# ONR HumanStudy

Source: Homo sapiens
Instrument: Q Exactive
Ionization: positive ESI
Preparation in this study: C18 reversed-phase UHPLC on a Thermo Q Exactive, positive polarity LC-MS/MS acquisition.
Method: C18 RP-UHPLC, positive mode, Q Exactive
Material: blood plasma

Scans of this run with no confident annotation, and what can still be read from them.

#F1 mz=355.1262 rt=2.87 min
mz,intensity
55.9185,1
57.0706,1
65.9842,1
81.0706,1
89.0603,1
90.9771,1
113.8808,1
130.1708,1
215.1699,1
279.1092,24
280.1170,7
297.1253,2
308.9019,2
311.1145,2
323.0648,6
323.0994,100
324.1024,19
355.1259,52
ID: Ion C17H20N2NaO5+, likely [M+Na]+ of C17H20N2O5; structure open. (p = 0.73).
Annotated peaks: 279.1092 C15H16N2NaO2+ loss of C2H4O3; 323.0994 C16H16N2NaO4+ loss of CH4O; 355.1259 C17H20N2NaO5+ precursor

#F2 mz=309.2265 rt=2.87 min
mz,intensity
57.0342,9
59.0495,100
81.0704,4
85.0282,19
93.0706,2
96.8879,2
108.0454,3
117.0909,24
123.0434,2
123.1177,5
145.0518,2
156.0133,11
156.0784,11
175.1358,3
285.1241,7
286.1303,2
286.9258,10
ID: Tentatively PPG (5), CC(O)COC(C)COC(C)COC(C)COC(C)CO (C15H32O6, [M+H]+). Class: Organooxygen compounds. (p = 0.59).
Ranked candidates for C15H32O6 [M+H]+: PPG (5), CC(O)COC(C)COC(C)COC(C)COC(C)CO: 59%; CC(O)COCC(C)OC(C)COCC(C)OC(C)CO: 3%; other: 38%
Annotated peaks: 57.0342 C3H5O+; 59.0495 C3H7O+; 85.0282 C4H5O2+; 117.0909 C6H13O2+ loss of C9H20O4; 123.1177 C9H15+ loss of C6H18O6

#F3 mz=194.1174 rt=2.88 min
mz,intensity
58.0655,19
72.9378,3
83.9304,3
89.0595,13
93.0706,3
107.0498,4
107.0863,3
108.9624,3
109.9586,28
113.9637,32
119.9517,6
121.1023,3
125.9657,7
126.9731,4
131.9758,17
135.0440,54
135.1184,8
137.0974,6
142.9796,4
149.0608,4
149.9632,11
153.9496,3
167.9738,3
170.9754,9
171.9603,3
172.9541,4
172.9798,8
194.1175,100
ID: The ion is C11H16NO2+.

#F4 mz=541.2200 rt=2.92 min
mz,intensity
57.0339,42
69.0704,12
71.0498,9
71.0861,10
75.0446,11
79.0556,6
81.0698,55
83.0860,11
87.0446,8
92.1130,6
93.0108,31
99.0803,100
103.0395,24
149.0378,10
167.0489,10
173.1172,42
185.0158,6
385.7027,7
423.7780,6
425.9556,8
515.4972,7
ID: Formula candidates: C26H38O10P+, score 0.16. Low-mass fragments fit 103.0395 C4H7O3+, 87.0446 C4H7O2+, 83.0860 C6H11+, 81.0698 C6H9+, 75.0446 C3H7O2+, 71.0861 C5H11+, 71.0498 C4H7O+, 69.0704 C5H9+, 57.0339 C3H5O+.

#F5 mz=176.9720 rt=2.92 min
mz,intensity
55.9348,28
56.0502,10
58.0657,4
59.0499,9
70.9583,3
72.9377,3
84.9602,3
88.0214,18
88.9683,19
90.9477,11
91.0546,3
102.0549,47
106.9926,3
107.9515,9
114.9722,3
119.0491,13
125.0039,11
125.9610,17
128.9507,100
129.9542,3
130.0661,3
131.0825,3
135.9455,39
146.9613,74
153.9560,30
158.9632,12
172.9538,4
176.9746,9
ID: Likely inorganic or metal-containing ion. (p = 0.80)

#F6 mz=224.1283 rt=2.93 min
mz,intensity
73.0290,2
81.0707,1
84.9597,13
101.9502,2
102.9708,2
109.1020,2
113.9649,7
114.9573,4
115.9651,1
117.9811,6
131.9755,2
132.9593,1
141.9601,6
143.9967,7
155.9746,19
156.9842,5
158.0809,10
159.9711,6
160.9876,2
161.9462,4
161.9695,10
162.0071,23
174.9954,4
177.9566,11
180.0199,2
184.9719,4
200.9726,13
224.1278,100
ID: Low-mass fragments fit 109.1020 C8H13+, 81.0707 C6H9+, 73.0290 C3H5O2+.

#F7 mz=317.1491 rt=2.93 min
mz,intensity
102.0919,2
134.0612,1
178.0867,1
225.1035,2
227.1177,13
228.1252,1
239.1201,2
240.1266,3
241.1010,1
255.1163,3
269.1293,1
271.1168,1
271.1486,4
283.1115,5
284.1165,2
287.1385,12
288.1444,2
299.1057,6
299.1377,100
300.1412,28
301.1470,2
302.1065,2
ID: Ion formula probably C17H21N2O4+. (p = 0.53).
Annotated peaks: 227.1177 C14H15N2O+ loss of C3H6O3; 287.1385 C16H19N2O3+ loss of CH2O; 299.1377 C17H19N2O3+ loss of H2O

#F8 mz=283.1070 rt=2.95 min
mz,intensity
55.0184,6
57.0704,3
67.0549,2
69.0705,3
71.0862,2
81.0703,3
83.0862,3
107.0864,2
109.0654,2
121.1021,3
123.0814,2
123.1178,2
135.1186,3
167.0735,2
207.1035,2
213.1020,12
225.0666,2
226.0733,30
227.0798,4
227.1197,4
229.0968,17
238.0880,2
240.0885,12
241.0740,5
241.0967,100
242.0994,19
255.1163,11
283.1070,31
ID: Ion formula probably C16H15N2O3+. This ion alone may not settle the call. (p = 0.83).
Annotated peaks: 55.0184 C3H3O+; 213.1020 C13H13N2O+ loss of C3H2O2; 226.0733 C13H10N2O2+•; 229.0968 C13H13N2O2+ loss of C3H2O; 240.0885 C14H12N2O2+•; 241.0967 C14H13N2O2+ loss of C2H2O; 283.1070 C16H15N2O3+ precursor

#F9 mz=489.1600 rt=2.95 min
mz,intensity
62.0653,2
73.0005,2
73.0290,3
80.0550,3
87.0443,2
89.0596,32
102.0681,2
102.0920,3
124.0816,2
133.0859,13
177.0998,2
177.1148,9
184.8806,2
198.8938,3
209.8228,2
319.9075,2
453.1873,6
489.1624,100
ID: Low-mass fragments fit 102.0920 C5H12NO+, 89.0596 C4H9O2+, 87.0443 C4H7O2+, 73.0290 C3H5O2+.

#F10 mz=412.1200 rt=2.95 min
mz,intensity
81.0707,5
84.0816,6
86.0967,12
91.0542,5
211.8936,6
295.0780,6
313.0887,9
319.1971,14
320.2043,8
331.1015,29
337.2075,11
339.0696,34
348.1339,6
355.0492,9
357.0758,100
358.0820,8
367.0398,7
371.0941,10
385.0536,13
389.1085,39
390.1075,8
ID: Low-mass fragments fit 86.0967 C5H12N+, 84.0816 C5H10N+, 81.0707 C6H9+.

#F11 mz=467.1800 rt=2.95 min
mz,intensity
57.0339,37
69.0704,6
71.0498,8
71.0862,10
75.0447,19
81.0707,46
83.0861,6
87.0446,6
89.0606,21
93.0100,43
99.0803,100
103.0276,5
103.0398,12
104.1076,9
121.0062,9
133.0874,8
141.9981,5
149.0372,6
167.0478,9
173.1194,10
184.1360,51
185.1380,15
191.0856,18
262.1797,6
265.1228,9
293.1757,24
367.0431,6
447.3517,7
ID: Low-mass fragments fit 104.1076 C5H14NO+, 103.0398 C4H7O3+, 89.0606 C4H9O2+, 87.0446 C4H7O2+, 83.0861 C6H11+, 81.0707 C6H9+, 75.0447 C3H7O2+, 71.0862 C5H11+, 71.0498 C4H7O+, 69.0704 C5H9+, 57.0339 C3H5O+.

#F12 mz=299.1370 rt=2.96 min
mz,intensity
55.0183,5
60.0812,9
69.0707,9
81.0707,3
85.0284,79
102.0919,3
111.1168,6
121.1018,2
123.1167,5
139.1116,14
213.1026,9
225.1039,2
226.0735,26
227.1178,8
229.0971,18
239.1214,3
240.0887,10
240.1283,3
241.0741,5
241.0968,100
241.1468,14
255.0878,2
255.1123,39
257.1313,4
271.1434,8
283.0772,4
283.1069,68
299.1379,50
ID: Low-mass fragments fit 123.1167 C9H15+, 111.1168 C8H15+, 85.0284 C4H5O2+, 69.0707 C5H9+, 60.0812 C3H10N+, 55.0183 C3H3O+.

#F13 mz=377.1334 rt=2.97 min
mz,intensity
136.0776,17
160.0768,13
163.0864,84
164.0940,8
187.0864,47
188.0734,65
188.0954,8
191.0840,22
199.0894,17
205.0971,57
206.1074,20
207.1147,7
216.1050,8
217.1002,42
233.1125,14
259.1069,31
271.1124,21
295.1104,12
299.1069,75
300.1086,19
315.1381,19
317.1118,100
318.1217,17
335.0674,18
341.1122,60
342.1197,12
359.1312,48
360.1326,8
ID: Likely calcium adduct ion: CaC18H27NO3S+. (p = 0.67)

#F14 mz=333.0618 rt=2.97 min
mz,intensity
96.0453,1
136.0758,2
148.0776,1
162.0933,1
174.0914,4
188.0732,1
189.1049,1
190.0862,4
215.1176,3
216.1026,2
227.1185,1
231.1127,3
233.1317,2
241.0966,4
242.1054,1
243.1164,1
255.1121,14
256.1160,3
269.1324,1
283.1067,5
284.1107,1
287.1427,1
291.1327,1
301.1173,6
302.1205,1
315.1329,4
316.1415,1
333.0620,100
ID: The ion is C12H14N4NaO4S+. This ion alone may not settle the call.

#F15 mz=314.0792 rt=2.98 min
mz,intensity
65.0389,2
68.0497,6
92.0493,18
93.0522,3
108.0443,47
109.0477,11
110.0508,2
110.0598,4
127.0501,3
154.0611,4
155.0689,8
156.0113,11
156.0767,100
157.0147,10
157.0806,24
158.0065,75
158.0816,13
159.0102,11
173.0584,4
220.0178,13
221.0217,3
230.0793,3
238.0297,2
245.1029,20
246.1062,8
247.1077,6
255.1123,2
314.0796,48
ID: Low-mass fragments fit 158.0816 C7H12NO3+, 92.0493 C6H6N+, 68.0497 C4H6N+.

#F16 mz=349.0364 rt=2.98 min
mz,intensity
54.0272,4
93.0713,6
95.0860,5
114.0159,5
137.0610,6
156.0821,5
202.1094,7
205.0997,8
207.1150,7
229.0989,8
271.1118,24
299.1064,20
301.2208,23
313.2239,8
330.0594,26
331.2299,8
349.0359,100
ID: Ion formula probably C12H14KN4O4S+. This scan alone may not settle the call.

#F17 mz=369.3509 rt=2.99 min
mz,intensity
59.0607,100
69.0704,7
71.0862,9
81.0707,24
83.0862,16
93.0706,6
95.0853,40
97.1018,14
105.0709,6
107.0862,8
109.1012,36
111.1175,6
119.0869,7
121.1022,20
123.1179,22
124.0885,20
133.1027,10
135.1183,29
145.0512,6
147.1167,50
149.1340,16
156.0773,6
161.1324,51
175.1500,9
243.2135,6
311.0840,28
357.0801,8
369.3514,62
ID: The ion is C27H45+. This scan alone may not settle the call.

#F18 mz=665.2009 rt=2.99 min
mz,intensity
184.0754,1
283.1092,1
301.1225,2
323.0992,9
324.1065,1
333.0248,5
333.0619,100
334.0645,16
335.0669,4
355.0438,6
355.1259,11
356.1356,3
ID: Formula candidates: C26H37N2O18+, score 0.19.

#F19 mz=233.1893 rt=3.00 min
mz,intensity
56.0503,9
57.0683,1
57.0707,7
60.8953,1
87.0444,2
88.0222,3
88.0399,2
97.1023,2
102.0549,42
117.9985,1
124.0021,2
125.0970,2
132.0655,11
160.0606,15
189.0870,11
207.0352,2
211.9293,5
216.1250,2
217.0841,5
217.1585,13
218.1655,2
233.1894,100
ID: Ion formula probably C16H25O+. This spectrum alone may not be enough to confirm it.
